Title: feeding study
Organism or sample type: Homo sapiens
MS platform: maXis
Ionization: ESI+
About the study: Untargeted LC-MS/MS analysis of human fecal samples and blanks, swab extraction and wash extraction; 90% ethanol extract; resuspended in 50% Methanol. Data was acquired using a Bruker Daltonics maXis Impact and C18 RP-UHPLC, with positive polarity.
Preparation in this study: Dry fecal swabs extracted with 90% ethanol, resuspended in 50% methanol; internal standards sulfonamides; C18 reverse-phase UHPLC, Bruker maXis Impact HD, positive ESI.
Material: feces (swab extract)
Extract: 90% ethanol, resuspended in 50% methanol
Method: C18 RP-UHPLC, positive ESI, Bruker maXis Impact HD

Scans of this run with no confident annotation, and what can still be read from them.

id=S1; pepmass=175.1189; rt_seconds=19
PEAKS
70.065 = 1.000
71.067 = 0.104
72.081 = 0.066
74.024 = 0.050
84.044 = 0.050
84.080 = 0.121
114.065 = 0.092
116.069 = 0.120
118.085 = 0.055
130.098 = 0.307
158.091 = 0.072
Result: Likely Arginine, NC(N)=NCCCC(N)C(=O)O (C6H14N4O2, [M+H]+).
Structure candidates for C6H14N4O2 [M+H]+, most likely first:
Arginine, NC(N)=NCCCC(N)C(=O)O 0.83
not listed 0.17
Fragment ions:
158.091 C6H12N3O2+ (NH3 lost)
130.098 C5H12N3O+ (CH3NO lost)
118.085 C5H12NO2+ from *CCCC(N)C(=O)O
114.065 C4H8N3O+ (C2H7NO lost)
84.080 C5H10N+ (CH5N3O2 lost)
84.044 C4H6NO+ (C2H9N3O lost)
74.024 C2H4NO2+ (C4H11N3 lost)
72.081 C4H10N+ (C2H5N3O2 lost)
70.065 C4H8N+ (C2H7N3O2 lost)

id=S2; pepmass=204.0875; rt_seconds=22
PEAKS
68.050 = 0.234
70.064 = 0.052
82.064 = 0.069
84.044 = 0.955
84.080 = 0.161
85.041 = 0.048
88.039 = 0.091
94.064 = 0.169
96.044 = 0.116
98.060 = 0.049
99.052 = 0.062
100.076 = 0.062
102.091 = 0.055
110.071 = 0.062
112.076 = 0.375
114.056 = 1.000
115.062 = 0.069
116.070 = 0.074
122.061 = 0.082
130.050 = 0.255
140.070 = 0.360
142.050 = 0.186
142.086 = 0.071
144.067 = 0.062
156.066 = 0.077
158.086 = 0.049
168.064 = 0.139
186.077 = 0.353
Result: Ion C8H14NO5+, likely [M+H]+ of C8H13NO5; structure open. A better scan would help confirm this.
Structure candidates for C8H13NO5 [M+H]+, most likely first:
1-(2,3-dihydroxypropyl)-5-oxopyrrolidine-2-carboxylic acid, O=C(O)C1CCC(=O)N1CC(O)CO 0.46
3-hydroxy-2-(4-hydroxy-2-oxopyrrolidin-1-yl)butanoic acid, CC(O)C(C(=O)O)N1CC(O)CC1=O 0.04
not listed 0.50
Fragment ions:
186.077 C8H12NO4+ (H2O lost)
168.064 C8H10NO3+ (2 H2O lost)
156.066 C7H10NO3+ (CH4O2 lost)
144.067 C6H10NO3+ (C2H4O2 lost)
142.086 C7H12NO2+ (CH2O3 lost)
142.050 C6H8NO3+ (C2H6O2 lost)
140.070 C7H10NO2+ (CH2O2 + H2O lost)
130.050 C5H8NO3+ (C3H6O2 lost)
122.061 C7H8NO+ (CH6O4 lost)
116.070 C5H10NO2+ (C3H4O3 lost)
114.056 C5H8NO2+ (C3H6O3 lost)
112.076 C6H10NO+ (C2H4O4 lost)
102.091 C5H12NO+ (C3H2O4 lost)
100.076 C5H10NO+ (C3H4O4 lost)
98.060 C5H8NO+ (C3H6O4 lost)
96.044 C5H6NO+ (C3H8O4 lost)
94.064 C6H8N+ (C2H6O5 lost)
88.039 C3H6NO2+ (C5H8O3 lost)
84.080 C5H10N+ (C3H4O5 lost)
84.044 C4H6NO+ (C4H8O4 lost)
82.064 C5H8N+ (C3H6O5 lost)
70.064 C4H8N+ (C4H6O5 lost)
68.050 C4H6N+ (C4H8O5 lost)

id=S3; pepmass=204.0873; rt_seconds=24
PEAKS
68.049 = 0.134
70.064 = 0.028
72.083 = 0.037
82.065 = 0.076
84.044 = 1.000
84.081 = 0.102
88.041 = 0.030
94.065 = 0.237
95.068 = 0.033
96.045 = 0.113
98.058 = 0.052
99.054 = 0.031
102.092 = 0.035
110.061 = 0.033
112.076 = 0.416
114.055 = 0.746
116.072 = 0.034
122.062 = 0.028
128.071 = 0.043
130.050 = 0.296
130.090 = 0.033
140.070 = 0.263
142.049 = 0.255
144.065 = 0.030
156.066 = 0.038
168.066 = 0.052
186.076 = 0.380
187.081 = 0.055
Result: Tentatively 1-(2,3-dihydroxypropyl)-5-oxopyrrolidine-2-carboxylic acid, O=C(O)C1CCC(=O)N1CC(O)CO (C8H13NO5, [M+H]+).
Structure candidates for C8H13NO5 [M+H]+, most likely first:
1-(2,3-dihydroxypropyl)-5-oxopyrrolidine-2-carboxylic acid, O=C(O)C1CCC(=O)N1CC(O)CO 0.52
3-hydroxy-2-(4-hydroxy-2-oxopyrrolidin-1-yl)butanoic acid, CC(O)C(C(=O)O)N1CC(O)CC1=O 0.04
O=C(O)CN1C(=O)CCC1C(O)CO (in silico) 0.03
not listed 0.41
Fragment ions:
186.076 C8H12NO4+ (H2O lost)
168.066 C8H10NO3+ (2 H2O lost)
142.049 C6H8NO3+ (C2H6O2 lost)
140.070 C7H10NO2+ (CH2O2 + H2O lost)
130.050 C5H8NO3+ (C3H6O2 lost)
128.071 C6H10NO2+ (C2H4O3 lost)
114.055 C5H8NO2+ (C3H6O3 lost)
112.076 C6H10NO+ (C2H4O4 lost)
96.045 C5H6NO+ (C3H8O4 lost)
94.065 C6H8N+ (C2H6O5 lost)
84.081 C5H10N+ (C3H4O5 lost)
84.044 C4H6NO+ (C4H8O4 lost)
82.065 C5H8N+ (C3H6O5 lost)
68.049 C4H6N+ (C4H8O5 lost)

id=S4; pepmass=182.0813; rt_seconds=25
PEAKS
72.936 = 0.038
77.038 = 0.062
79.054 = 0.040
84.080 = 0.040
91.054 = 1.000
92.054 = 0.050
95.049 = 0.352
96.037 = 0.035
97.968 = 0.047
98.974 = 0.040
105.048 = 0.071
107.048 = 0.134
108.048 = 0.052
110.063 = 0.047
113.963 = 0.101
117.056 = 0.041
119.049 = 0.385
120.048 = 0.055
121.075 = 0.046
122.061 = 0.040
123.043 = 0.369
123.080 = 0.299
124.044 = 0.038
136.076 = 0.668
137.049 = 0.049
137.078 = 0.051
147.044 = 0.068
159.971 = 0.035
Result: Likely Tyrosine, NC(Cc1ccc(O)cc1)C(=O)O (C9H11NO3, [M+H]+).
Structure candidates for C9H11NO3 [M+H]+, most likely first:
Tyrosine, NC(Cc1ccc(O)cc1)C(=O)O 0.87
not listed 0.13
Fragment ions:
147.044 C9H7O2+ (H2O + NH3 lost)
136.076 C8H10NO+ tyrosine immonium
123.043 C7H7O2+ (C2H5NO lost)
119.049 C8H7O+ (CH5NO2 lost)
107.048 C7H7O+ hydroxybenzyl
95.049 C6H7O+ from *c1ccc(O)cc1
91.054 C7H7+ benzyl/tropylium
77.038 C6H5+ phenyl

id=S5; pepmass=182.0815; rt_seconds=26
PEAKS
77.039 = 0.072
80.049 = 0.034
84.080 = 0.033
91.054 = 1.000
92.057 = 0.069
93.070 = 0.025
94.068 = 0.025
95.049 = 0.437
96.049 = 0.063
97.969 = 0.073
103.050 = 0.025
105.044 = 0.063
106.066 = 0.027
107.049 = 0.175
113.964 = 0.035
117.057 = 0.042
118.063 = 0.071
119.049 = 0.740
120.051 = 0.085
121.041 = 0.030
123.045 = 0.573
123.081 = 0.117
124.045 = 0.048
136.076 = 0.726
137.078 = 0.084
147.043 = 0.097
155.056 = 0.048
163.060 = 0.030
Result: Likely Tyrosine, NC(Cc1ccc(O)cc1)C(=O)O (C9H11NO3, [M+H]+).
Structure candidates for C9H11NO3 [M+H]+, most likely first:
Tyrosine, NC(Cc1ccc(O)cc1)C(=O)O 0.89
not listed 0.11
Fragment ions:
147.043 C9H7O2+ (H2O + NH3 lost)
136.076 C8H10NO+ tyrosine immonium
123.045 C7H7O2+ (C2H5NO lost)
119.049 C8H7O+ (CH5NO2 lost)
107.049 C7H7O+ hydroxybenzyl
95.049 C6H7O+ from *c1ccc(O)cc1
91.054 C7H7+ benzyl/tropylium
77.039 C6H5+ phenyl

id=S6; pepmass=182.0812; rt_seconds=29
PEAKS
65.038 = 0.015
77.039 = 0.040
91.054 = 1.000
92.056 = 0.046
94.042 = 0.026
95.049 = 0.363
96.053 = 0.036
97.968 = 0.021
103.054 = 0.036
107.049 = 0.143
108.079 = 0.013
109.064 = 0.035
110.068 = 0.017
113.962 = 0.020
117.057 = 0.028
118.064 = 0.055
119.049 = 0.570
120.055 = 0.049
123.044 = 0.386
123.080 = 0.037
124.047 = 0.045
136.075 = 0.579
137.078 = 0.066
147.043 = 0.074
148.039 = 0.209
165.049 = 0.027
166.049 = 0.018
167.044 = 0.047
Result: Likely Tyrosine, NC(Cc1ccc(O)cc1)C(=O)O (C9H11NO3, [M+H]+).
Structure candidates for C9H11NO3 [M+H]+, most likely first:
Tyrosine, NC(Cc1ccc(O)cc1)C(=O)O 0.89
not listed 0.11
Fragment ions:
148.039 C8H6NO2+ (CH6O lost)
147.043 C9H7O2+ (H2O + NH3 lost)
136.075 C8H10NO+ tyrosine immonium
123.044 C7H7O2+ (C2H5NO lost)
119.049 C8H7O+ (CH5NO2 lost)
118.064 C8H8N+ (CH2O2 + H2O lost)
107.049 C7H7O+ hydroxybenzyl
95.049 C6H7O+ from *c1ccc(O)cc1
91.054 C7H7+ benzyl/tropylium
77.039 C6H5+ phenyl

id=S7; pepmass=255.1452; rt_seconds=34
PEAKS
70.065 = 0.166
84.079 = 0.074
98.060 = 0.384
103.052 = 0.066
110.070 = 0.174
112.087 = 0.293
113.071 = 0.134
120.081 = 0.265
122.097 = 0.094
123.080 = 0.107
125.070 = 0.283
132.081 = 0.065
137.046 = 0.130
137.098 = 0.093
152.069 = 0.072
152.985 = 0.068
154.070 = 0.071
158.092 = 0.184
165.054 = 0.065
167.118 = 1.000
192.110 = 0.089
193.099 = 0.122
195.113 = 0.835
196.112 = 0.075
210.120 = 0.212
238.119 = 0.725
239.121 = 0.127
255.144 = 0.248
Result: Ion formula probably C11H19N4O3+.
Fragment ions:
255.144 C11H19N4O3+ (precursor)
238.119 C11H16N3O3+ (NH3 lost)
195.113 C10H15N2O2+ (CH4N2O lost)
193.099 C10H13N2O2+ (CH6N2O lost)
167.118 C9H15N2O+ (C2H4N2O2 lost)
165.054 C9H9O3+ (C2H10N4 lost)
158.092 C6H12N3O2+ (C5H7NO lost)
152.069 C8H10NO2+ (C3H9N3O lost)
137.098 C9H13O+ (C2H6N4O2 lost)
137.046 C5H5N4O+ (C6H14O2 lost)
132.081 C9H10N+ (C2H9N3O3 lost)
125.070 C6H9N2O+ (C5H10N2O2 lost)
122.097 C8H12N+ (C3H7N3O3 lost)
120.081 C8H10N+ (C3H9N3O3 lost)
113.071 C5H9N2O+ (C6H10N2O2 lost)
112.087 C5H10N3+ (C6H9NO3 lost)
110.070 C5H8N3+ (C6H11NO3 lost)
103.052 C8H7+ (C3H12N4O3 lost)
98.060 C5H8NO+ (C6H11N3O2 lost)
84.079 C5H10N+ (C6H9N3O3 lost)
70.065 C4H8N+ (C7H11N3O3 lost)

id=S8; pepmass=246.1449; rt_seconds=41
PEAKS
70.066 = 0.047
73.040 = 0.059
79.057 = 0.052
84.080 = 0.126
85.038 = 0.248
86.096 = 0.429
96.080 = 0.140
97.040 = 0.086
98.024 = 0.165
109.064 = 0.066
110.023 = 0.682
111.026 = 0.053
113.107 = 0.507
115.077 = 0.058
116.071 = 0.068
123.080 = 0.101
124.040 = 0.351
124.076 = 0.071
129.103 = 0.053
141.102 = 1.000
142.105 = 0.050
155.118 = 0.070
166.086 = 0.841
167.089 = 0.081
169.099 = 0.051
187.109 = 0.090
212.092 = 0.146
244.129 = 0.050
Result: [M+H]+ of C10H19N3O4; a weak lead is Asn-Leu, CC(C)CC(NC(=O)C(N)CC(N)=O)C(=O)O or something close to it. Class: Carboxylic acids and derivatives.
Structure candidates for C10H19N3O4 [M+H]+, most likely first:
Asn-Leu, CC(C)CC(NC(=O)C(N)CC(N)=O)C(=O)O 0.62
Asparaginyl-Isoleucine, CCC(C)C(NC(=O)C(N)CC(N)=O)C(=O)O 0.04
not listed 0.34
Fragment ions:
187.109 C8H15N2O3+ (C2H5NO lost)
169.099 C8H13N2O2+ (C2H7NO2 lost)
166.086 C9H12NO2+ (CH8N2O2 lost)
155.118 C8H15N2O+ (C2H5NO3 lost)
141.102 C7H13N2O+ (C3H7NO3 lost)
129.103 C6H13N2O+ (C4H7NO3 lost)
124.076 C7H10NO+ (C3H10N2O3 lost)
124.040 C6H6NO2+ (C4H14N2O2 lost)
116.071 C5H10NO2+ (C5H10N2O2 lost)
115.077 C6H11O2+ (C4H9N3O2 lost)
113.107 C6H13N2+ (C4H7NO4 lost)
110.023 C5H4NO2+ (C5H16N2O2 lost)
109.064 C7H9O+ (C3H11N3O3 lost)
98.024 C4H4NO2+ (C6H16N2O2 lost)
97.040 C4H5N2O+ (C6H15NO3 lost)
96.080 C6H10N+ (C4H10N2O4 lost)
86.096 C5H12N+ (C5H8N2O4 lost)
85.038 C3H5N2O+ (C7H15NO3 lost)
84.080 C5H10N+ (C5H10N2O4 lost)
73.040 C2H5N2O+ (C8H15NO3 lost)
70.066 C4H8N+ (C6H12N2O4 lost)

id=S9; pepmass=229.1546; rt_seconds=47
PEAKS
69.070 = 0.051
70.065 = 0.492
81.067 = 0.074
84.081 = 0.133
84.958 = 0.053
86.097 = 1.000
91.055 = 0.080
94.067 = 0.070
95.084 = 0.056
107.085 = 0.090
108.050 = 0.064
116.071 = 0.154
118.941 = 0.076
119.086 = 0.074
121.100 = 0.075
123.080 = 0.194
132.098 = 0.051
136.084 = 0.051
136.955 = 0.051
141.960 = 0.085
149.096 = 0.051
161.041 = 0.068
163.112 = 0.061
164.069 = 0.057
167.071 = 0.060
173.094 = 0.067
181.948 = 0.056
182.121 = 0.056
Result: Ion C11H21N2O3+, likely [M+H]+ of C11H20N2O3; structure open. Class: Carboxylic acids and derivatives.
Structure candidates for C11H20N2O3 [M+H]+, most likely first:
Leucylproline, CC(C)CC(N)C(=O)N1CCCC1C(=O)O 0.10
not listed 0.90
Fragment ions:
149.096 C10H13O+ (CH8N2O2 lost)
121.100 C9H13+ (C2H8N2O3 lost)
119.086 C9H11+ (C2H10N2O3 lost)
116.071 C5H10NO2+ (C6H11NO lost)
107.085 C8H11+ (C3H10N2O3 lost)
95.084 C7H11+ (C4H10N2O3 lost)
94.067 C6H8N+ (C5H13NO3 lost)
91.055 C7H7+ (C4H14N2O3 lost)
86.097 C5H12N+ (C6H9NO3 lost)
84.081 C5H10N+ (C6H11NO3 lost)
70.065 C4H8N+ (C7H13NO3 lost)
69.070 C5H9+ (C6H12N2O3 lost)

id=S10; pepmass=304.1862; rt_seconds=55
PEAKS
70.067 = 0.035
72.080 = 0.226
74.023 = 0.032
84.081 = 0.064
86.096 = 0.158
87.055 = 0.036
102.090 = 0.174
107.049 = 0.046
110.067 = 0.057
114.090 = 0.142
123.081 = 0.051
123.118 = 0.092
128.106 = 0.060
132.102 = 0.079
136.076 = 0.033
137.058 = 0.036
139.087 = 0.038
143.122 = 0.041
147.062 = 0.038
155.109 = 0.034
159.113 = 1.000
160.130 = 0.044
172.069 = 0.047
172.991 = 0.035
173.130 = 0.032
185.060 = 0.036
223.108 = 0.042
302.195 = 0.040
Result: [M+H]+ of C13H25N3O5; a weak lead is Ser-Val-Val, CC(C)C(NC(=O)C(NC(=O)C(N)CO)C(C)C)C(=O)O or something close to it. A better scan would help confirm this.
Structure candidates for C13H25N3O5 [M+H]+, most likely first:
Ser-Val-Val, CC(C)C(NC(=O)C(NC(=O)C(N)CO)C(C)C)C(=O)O 0.53
not listed 0.47
Fragment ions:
223.108 C11H15N2O3+ (C2H11NO2 lost)
159.113 C7H15N2O2+ (C6H11NO3 lost)
132.102 C6H14NO2+ (C7H12N2O3 lost)
128.106 C7H14NO+ (C6H12N2O4 lost)
123.118 C9H15+ (C4H11N3O5 lost)
114.090 C6H12NO+ (C7H14N2O4 lost)
107.049 C7H7O+ (C6H19N3O4 lost)
102.090 C5H12NO+
86.096 C5H12N+
84.081 C5H10N+
72.080 C4H10N+

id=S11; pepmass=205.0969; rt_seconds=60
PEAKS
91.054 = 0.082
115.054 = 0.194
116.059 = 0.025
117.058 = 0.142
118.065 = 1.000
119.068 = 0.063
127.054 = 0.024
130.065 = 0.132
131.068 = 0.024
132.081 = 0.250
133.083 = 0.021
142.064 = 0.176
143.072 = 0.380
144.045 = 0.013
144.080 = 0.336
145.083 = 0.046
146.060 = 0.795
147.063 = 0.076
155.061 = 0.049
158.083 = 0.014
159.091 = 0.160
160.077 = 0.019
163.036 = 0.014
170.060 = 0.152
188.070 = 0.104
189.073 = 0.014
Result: Likely Tryptophan, NC(Cc1c[nH]c2ccccc12)C(=O)O (C11H12N2O2, [M+H]+).
Structure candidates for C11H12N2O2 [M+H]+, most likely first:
Tryptophan, NC(Cc1c[nH]c2ccccc12)C(=O)O 0.72
not listed 0.28
Fragment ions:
188.070 C11H10NO2+ (NH3 lost)
170.060 C11H8NO+ (H2O + NH3 lost)
159.091 C10H11N2+ tryptophan immonium
155.061 C10H7N2+ (CH6O2 lost)
146.060 C9H8NO+ (C2H5NO lost)
144.080 C10H10N+ (CH3NO2 lost)
142.064 C10H8N+ (CH5NO2 lost)
132.081 C9H10N+ from *Cc1c[nH]c2ccccc12
130.065 C9H8N+ indolylmethyl (quinolinium)
118.065 C8H8N+ from *c1c[nH]c2ccccc12
115.054 C9H7+ (C2H6N2O2 lost)
91.054 C7H7+ (C4H6N2O2 lost)

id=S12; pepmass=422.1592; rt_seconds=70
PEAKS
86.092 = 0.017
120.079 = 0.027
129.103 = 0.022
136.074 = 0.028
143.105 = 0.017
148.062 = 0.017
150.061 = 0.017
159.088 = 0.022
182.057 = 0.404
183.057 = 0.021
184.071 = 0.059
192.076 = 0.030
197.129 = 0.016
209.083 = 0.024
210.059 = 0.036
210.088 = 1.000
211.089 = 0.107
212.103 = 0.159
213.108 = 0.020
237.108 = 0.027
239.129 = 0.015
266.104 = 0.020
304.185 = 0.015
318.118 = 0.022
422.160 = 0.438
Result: Ion C19H25ClN5O4+, likely [M+H]+ of C19H24ClN5O4; structure open. Class: Diazinanes.
Structure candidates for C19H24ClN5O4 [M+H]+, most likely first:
O=c1n(CCCN2CCN(c3ccc(O)c(Cl)c3)CC2)nc2n1C=CC(O)C2O 0.50
not listed 0.50
Fragment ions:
422.160 C19H25ClN5O4+ (precursor)
184.071 C7H10N3O3+

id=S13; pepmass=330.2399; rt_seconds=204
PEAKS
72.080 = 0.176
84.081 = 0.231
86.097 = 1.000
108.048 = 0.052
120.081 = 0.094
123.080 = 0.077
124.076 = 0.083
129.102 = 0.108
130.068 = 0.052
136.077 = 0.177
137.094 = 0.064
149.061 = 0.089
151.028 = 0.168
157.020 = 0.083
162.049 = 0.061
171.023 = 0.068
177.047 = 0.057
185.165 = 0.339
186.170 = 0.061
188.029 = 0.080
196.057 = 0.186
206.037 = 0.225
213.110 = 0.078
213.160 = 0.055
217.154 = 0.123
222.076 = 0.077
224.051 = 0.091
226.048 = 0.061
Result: Ion formula probably C16H32N3O4+. A better scan would help confirm this.
Structure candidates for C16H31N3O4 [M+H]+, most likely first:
Leu-Val-Val, CC(C)CC(N)C(=O)NC(C(=O)NC(C(=O)O)C(C)C)C(C)C 0.22
Val-Ile-Val, CCC(C)C(NC(=O)C(N)C(C)C)C(=O)NC(C(=O)O)C(C)C 0.08
Ile-Val-Val, CCC(C)C(N)C(=O)NC(C(=O)NC(C(=O)O)C(C)C)C(C)C 0.05
Val-Leu-Val, CC(C)CC(NC(=O)C(N)C(C)C)C(=O)NC(C(=O)O)C(C)C 0.05
not listed 0.60
Fragment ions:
217.154 C10H21N2O3+ (C6H11NO lost)
213.160 C11H21N2O2+ (C5H11NO2 lost)
185.165 C10H21N2O+ (C6H11NO3 lost)
162.049 C4H8N3O4+ (C12H24 lost)
149.061 C9H9O2+ (C7H23N3O2 lost)
136.077 C8H10NO+ (C8H22N2O3 lost)
129.102 C6H13N2O+
124.076 C7H10NO+
120.081 C8H10N+
86.097 C5H12N+
84.081 C5H10N+
72.080 C4H10N+

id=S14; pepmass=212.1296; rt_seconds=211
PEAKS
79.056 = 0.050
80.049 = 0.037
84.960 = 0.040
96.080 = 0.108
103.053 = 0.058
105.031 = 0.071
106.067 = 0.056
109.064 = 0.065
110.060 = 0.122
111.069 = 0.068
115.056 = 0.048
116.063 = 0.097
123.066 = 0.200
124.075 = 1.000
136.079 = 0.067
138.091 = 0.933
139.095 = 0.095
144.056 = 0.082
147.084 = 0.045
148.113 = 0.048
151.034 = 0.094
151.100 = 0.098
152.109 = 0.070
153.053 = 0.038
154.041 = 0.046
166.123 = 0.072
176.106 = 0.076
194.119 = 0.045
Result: Ion C11H18NO3+, likely [M+H]+ of C11H17NO3; structure open.
Fragment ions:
194.119 C11H16NO2+ (H2O lost)
176.106 C11H14NO+ (2 H2O lost)
166.123 C10H16NO+ (CH2O2 lost)
148.113 C10H14N+ (CH2O2 + H2O lost)
138.091 C8H12NO+ (C3H6O2 lost)
124.075 C7H10NO+ (C4H8O2 lost)
115.056 C9H7+ (C2H11NO3 lost)
110.060 C6H8NO+ (C5H10O2 lost)
109.064 C7H9O+ (C4H9NO2 lost)
106.067 C7H8N+ (C4H10O3 lost)
103.053 C8H7+ (C3H11NO3 lost)
96.080 C6H10N+ (C5H8O3 lost)
79.056 C6H7+ (C5H11NO3 lost)

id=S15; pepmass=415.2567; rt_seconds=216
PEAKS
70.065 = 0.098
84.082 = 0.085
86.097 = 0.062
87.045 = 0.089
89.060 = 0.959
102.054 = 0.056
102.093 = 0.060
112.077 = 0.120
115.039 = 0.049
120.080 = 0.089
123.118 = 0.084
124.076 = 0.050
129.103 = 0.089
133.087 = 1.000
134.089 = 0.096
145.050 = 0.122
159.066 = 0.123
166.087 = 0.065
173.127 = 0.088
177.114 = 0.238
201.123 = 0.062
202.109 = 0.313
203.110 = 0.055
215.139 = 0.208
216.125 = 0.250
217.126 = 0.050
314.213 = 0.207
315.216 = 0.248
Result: Likely Nonaethylene glycol, OCCOCCOCCOCCOCCOCCOCCOCCOCCO (C18H38O10, [M+H]+).
Structure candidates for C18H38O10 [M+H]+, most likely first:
Nonaethylene glycol, OCCOCCOCCOCCOCCOCCOCCOCCOCCO 0.73
not listed 0.27
Fragment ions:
315.216 C17H31O5+ (CH8O5 lost)
177.114 C8H17O4+ from *CCOCCOCCOCCO
159.066 C7H11O4+
145.050 C6H9O4+
133.087 C6H13O3+ from *CCOCCOCCO
123.118 C9H15+
115.039 C5H7O3+
89.060 C4H9O2+ from *CCOCCO
87.045 C4H7O2+

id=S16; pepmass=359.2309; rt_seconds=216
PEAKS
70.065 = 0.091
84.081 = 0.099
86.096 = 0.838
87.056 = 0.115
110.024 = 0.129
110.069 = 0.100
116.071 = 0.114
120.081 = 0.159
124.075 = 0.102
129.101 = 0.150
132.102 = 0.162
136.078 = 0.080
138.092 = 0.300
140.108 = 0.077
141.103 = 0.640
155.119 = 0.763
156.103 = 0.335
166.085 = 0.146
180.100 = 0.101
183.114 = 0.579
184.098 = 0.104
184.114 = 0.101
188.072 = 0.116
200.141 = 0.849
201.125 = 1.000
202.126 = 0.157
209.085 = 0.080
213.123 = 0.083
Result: [M+H]+ of C16H30N4O5; a weak lead is Asn-Leu-Ile, CCC(C)C(NC(=O)C(CC(C)C)NC(=O)C(N)CC(N)=O)C(=O)O or something close to it.
Fragment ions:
213.123 C10H17N2O3+ (C6H14N2O2 lost)
201.125 C9H17N2O3+ (C7H14N2O2 lost)
188.072 C11H10NO2+ (C5H21N3O3 lost)
184.114 C13H14N+ (C3H17N3O5 lost)
184.098 C9H14NO3+ (C7H17N3O2 lost)
183.114 C9H15N2O2+ (C7H16N2O3 lost)
166.085 C9H12NO2+ (C7H19N3O3 lost)
156.103 C8H14NO2+
155.119 C8H15N2O+
141.103 C7H13N2O+
140.108 C8H14NO+
138.092 C8H12NO+
132.102 C6H14NO2+
129.101 C6H13N2O+
124.075 C7H10NO+
120.081 C8H10N+
116.071 C5H10NO2+
110.024 C5H4NO2+
87.056 C3H7N2O+
86.096 C5H12N+
84.081 C5H10N+
70.065 C4H8N+

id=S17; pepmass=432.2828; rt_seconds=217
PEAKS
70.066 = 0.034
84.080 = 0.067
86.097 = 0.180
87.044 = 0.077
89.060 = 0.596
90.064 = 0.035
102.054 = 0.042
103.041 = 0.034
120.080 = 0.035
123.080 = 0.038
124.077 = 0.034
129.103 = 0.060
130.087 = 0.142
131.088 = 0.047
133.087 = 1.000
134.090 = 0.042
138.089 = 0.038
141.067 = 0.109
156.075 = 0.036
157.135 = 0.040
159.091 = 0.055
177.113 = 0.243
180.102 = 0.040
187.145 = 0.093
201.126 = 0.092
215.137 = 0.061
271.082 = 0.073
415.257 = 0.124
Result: Likely Nonaethylene glycol, OCCOCCOCCOCCOCCOCCOCCOCCOCCO (C18H38O10, [M+NH4]+).
Structure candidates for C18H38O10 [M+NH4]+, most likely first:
Nonaethylene glycol, OCCOCCOCCOCCOCCOCCOCCOCCOCCO 0.79
not listed 0.21
Fragment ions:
415.257 C18H39O10+ (NH3 lost)
201.126 C14H17O+
180.102 C10H14NO2+
177.113 C8H17O4+ from *CCOCCOCCOCCO
133.087 C6H13O3+ from *CCOCCOCCO
89.060 C4H9O2+ from *CCOCCO
87.044 C4H7O2+

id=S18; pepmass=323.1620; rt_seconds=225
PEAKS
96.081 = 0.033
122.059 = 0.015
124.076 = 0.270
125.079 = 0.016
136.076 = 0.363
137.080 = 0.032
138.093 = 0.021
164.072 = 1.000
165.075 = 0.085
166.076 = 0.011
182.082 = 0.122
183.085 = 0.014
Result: Ion formula probably C16H23N2O5+.
Fragment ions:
182.082 C9H12NO3+ (C7H11NO2 lost)
164.072 C9H10NO2+ (C7H13NO3 lost)
136.076 C8H10NO+ (C8H13NO4 lost)
124.076 C7H10NO+ (C9H13NO4 lost)

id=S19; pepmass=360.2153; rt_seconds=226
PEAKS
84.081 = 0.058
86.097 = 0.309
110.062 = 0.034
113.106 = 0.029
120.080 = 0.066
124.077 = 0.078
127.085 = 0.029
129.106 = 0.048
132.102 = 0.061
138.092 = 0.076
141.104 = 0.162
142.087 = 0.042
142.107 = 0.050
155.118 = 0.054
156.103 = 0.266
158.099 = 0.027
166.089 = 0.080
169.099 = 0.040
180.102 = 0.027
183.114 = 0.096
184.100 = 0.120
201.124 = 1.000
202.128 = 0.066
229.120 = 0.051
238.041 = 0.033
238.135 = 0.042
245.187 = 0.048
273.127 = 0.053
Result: [M+H]+ of C16H29N3O6; a weak lead is Asp-Leu-Ile, CCC(C)C(NC(=O)C(CC(C)C)NC(=O)C(N)CC(=O)O)C(=O)O or something close to it. Class: Polypeptides. A better scan would help confirm this.
Structure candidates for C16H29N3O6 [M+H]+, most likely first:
Asp-Ile-Ile, CCC(C)C(NC(=O)C(NC(=O)C(N)CC(=O)O)C(C)CC)C(=O)O 0.09
Asp-Leu-Ile, CCC(C)C(NC(=O)C(CC(C)C)NC(=O)C(N)CC(=O)O)C(=O)O 0.06
Asp-Leu-Leu, CC(C)CC(NC(=O)C(CC(C)C)NC(=O)C(N)CC(=O)O)C(=O)O 0.06
Asp-Ile-Leu, CCC(C)C(NC(=O)C(N)CC(=O)O)C(=O)NC(CC(C)C)C(=O)O 0.06
not listed 0.73
Fragment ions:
245.187 C12H25N2O3+ (C4H5NO3 lost)
201.124 C9H17N2O3+ (C7H13NO3 lost)
183.114 C9H15N2O2+ (C7H15NO4 lost)
169.099 C8H13N2O2+ (C8H17NO4 lost)
156.103 C8H14NO2+
155.118 C8H15N2O+
142.087 C7H12NO2+
141.104 C7H13N2O+
138.092 C8H12NO+
132.102 C6H14NO2+
124.077 C7H10NO+
120.080 C8H10N+
86.097 C5H12N+
84.081 C5H10N+
